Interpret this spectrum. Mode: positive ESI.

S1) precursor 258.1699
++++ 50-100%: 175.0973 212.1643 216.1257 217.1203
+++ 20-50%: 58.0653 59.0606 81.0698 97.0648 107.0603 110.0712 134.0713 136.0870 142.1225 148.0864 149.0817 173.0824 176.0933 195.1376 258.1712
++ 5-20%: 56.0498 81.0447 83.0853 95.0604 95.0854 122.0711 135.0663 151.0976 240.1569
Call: Ion formula probably C13H24NO4+. This spectrum alone may not be enough to confirm it. Elutes at 10.4 min.

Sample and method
MS platform: Q Exactive
Preparation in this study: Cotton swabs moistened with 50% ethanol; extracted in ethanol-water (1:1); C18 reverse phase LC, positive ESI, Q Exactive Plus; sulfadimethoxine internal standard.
Method: C18 positive ESI Q Exactive Plus
Run type: pooled QC
Project: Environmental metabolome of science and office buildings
Keywords: built environment
Repository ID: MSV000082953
